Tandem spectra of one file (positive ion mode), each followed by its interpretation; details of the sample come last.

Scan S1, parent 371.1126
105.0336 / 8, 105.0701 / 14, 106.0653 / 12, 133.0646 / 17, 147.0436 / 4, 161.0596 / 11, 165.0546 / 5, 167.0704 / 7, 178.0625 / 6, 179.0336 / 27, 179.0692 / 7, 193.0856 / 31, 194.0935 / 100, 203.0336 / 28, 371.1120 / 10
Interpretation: Fragments with one fitting formula: 106.0653 C7H8N+, 105.0701 C8H9+. No confident formula. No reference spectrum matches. Retention time: 233 s.

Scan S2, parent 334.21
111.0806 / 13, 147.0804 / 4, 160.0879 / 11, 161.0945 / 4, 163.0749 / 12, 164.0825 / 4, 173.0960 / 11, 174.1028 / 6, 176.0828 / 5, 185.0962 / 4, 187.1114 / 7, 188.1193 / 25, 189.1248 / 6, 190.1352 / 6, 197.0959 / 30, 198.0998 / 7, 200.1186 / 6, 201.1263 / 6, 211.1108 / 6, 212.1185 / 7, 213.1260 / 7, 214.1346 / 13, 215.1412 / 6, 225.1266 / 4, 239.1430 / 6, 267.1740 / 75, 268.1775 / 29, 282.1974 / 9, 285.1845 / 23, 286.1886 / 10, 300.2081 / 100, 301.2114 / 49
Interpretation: Fragments with one fitting formula: 111.0806 C7H11O+. No confident formula. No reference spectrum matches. Retention time: 235 s.

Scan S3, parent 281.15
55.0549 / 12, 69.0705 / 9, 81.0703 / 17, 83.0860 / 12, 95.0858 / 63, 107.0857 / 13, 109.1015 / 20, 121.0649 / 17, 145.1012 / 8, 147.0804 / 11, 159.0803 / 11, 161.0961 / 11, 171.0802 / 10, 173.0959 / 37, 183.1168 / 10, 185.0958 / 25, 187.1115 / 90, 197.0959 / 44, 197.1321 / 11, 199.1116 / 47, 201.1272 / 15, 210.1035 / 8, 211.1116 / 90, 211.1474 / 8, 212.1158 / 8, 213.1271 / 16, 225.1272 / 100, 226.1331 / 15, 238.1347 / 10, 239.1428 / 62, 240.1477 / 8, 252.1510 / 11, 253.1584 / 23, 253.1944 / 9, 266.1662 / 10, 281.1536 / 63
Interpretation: Fragments with one fitting formula: 145.1012 C11H13+, 121.0649 C8H9O+, 109.1015 C8H13+, 107.0857 C8H11+, 95.0858 C7H11+, 83.0860 C6H11+, 81.0703 C6H9+, 69.0705 C5H9+, 55.0549 C4H7+. No confident formula. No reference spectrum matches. Retention time: 237 s.

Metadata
Organism: Euphorbiaceae
Acquired on: Q-Exactive Plus
Preparation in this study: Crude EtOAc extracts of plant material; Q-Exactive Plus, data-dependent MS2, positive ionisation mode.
Extract: ethyl acetate
Setting: New Caledonia
Method: Q-Exactive Plus, ddMS2, positive mode
Material: plant crude extract
Project: New Caledonian Euphorbiaceae part1
MassIVE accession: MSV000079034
